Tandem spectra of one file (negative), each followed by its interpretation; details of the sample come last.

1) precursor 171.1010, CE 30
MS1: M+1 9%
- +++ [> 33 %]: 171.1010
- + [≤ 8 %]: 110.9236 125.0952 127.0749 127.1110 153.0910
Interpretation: Ion formula probably C9H15O3-. Observed at 1.5 min.

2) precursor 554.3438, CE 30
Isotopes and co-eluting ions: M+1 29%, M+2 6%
- +++ [> 33 %]: 255.2317 [C16H31O2-] 480.3075 [C23H47NO7P- (C3H6O2 lost)]
- ++ [8–33 %]: 224.0680 [C7H15NO5P-]
- + [≤ 8 %]: 78.9573
Interpretation: Likely the lipid LPC 16:0 (C24H50NO7P, [M+CH3COO]-). Confidence 0.75. Observed at 1.4 min.

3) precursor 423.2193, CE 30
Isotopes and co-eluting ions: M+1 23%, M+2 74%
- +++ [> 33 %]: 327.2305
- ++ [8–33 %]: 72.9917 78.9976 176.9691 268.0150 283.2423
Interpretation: Ranked ion formulas (unconfirmed): C23H35O5S-, score 0.09. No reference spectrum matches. Observed at 1.6 min.

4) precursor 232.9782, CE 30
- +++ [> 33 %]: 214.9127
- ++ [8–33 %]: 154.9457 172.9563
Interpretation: Likely inorganic or metal-containing ion. Confidence 0.80. The spectrum may be mixed. Observed at 1.3 min.

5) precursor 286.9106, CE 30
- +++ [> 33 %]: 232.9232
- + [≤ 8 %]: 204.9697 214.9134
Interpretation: Likely metal adduct ion. Confidence 0.62. Observed at 1.3 min.

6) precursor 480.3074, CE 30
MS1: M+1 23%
- +++ [> 33 %]: 255.2316 [C16H31O2-]
- ++ [8–33 %]: 224.0679 [C7H15NO5P-] 480.3074 [precursor]
- + [≤ 8 %]: 78.9574
Interpretation: C23H47NO7P-; most likely C23H48NO7P as [M-H]-. No structure assigned. Class: Glycerophospholipids. Confidence 0.99. Observed at 1.4 min.
Structure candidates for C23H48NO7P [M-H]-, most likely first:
- CCCCCCCCCCCCCCCC(=O)OCC(O)COP(=O)(O)OCCN(C)C (0.30)
- none of these (0.70)

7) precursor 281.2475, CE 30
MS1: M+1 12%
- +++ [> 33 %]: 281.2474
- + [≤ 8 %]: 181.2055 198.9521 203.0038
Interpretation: Ion formula probably C18H33O2-. Observed at 1.5 min.

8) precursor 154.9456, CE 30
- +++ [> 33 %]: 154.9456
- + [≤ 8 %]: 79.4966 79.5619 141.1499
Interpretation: Ion formula probably C7HCl2-. May be an in-source fragment. Observed at 1.4 min.

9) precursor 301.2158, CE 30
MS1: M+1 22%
- +++ [> 33 %]: 301.2158 [precursor]
- ++ [8–33 %]: 257.2263 [C19H29- (CO2 lost)]
- + [≤ 8 %]: 87.1046 195.9922 196.9760 203.1793 [C15H23- (C5H6O2 lost)] 223.1693 [C14H23O2- (C6H6 lost)]
Interpretation: C20H29O2-; most likely C20H30O2 as [M-H]-. No structure assigned. Class: Fatty Acyls. Confidence 0.94. Observed at 1.4 min.

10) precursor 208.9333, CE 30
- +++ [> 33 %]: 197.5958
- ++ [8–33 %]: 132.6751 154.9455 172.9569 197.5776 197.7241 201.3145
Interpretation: Ion formula C7H4Cl3O-; adduct and structure open. This scan alone may not settle the call. Some main peaks are unassigned, so the spectrum may be mixed. Observed at 1.6 min.

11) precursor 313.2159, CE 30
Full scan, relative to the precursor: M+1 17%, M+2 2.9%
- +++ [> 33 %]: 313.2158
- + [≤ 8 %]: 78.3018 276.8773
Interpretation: Ion formula probably C21H29O2-. This scan alone may not settle the call. Observed at 1.6 min.

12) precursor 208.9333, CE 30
- +++ [> 33 %]: 154.9456 172.9564 [C7H3Cl2O- (HCl lost)]
- ++ [8–33 %]: 99.9606 132.1703 198.1869
Interpretation: Ion formula C7H4Cl3O-; adduct and structure open. This scan alone may not settle the call. Confidence 0.94. Observed at 1.4 min.

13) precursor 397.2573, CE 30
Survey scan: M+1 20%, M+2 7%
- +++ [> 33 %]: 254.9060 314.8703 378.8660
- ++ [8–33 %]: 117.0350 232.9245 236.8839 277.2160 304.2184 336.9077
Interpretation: Ion formula probably C22H37O6-. This scan alone may not settle the call. Some main peaks are unassigned, so the spectrum may be mixed. Observed at 1.6 min.

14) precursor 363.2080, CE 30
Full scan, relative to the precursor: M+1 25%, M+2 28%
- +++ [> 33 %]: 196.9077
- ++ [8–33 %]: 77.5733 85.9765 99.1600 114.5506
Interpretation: Ion formula C22H32ClO2-; adduct and structure open. Another ion of the same compound would help confirm this. Some main peaks are unassigned, so the spectrum may be mixed. Observed at 1.6 min.

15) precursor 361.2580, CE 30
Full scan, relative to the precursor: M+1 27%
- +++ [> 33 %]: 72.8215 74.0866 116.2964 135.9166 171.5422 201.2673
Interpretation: Ion formula probably C19H37O6-. This scan alone may not settle the call. Some main peaks are unassigned, so the spectrum may be mixed. Observed at 1.6 min.

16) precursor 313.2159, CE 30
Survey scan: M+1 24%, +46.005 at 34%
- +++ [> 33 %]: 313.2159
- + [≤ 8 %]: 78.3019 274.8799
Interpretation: Ion formula probably C21H29O2-. This scan alone may not settle the call. Observed at 1.5 min.

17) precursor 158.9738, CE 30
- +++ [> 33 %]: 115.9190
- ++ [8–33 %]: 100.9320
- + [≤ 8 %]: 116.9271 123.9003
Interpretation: Likely inorganic or metal-containing ion. Confidence 0.80. Observed at 1.7 min.

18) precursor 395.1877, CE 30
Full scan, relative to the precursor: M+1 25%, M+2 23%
- +++ [> 33 %]: 299.2003 [C20H27O2- (CH4O3S lost)]
- + [≤ 8 %]: 197.8689 299.2392
Interpretation: Ion formula probably C21H31O5S-. Confidence 0.62. Observed at 1.4 min.

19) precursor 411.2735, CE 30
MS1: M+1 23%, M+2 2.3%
- +++ [> 33 %]: 253.2149 [C16H29O2-] 313.2158 [C21H29O2- (C2H10O4 lost)]
- ++ [8–33 %]: 108.8699 132.9952 166.9814 198.1472 198.9638 198.9809 204.0085 328.3824 330.8242 393.2330
Interpretation: Ion formula probably C23H39O6-. Confidence 0.69. Observed at 1.7 min.

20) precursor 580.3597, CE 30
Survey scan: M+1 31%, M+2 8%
- +++ [> 33 %]: 281.2473 [C18H33O2-] 506.3229 [C25H49NO7P- (C3H6O2 lost)]
- ++ [8–33 %]: 224.0681 [C7H15NO5P-]
- + [≤ 8 %]: 78.9574 168.0411
Interpretation: Tentatively the lipid LPC 18:1 (C26H52NO7P, [M+CH3COO]-). Confidence 0.57. Observed at 1.6 min.

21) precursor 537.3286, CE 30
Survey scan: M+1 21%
- +++ [> 33 %]: 255.2316 [C16H31O2-] 480.3077 [C23H47NO7P- (C2H3NO lost)]
- ++ [8–33 %]: 224.0672 [C7H15NO5P-]
- + [≤ 8 %]: 78.9569 84.0901 501.8951
Interpretation: C25H50N2O8P-; most likely C25H51N2O8P as [M-H]-. No structure assigned. Class: Glycerophospholipids. Confidence 0.84. Observed at 1.4 min.
Structure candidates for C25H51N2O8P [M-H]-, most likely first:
- CCCCCCCCCCCCCCCC(=O)OCC(COP(=O)(O)OCCN(C)C)OC(=O)NC (in silico) (0.15)
- none of these (0.85)

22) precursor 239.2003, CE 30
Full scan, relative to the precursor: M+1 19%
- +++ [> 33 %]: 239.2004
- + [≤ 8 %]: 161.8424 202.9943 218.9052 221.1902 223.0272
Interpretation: Ion formula probably C15H27O2-. This scan alone may not settle the call. Observed at 1.4 min.

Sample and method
MS platform: Thermo Q Exactive Plus Orbitrap
Method: CSH, negative mode
Run type: pooled QC
This injection: material: Jejunum
Study: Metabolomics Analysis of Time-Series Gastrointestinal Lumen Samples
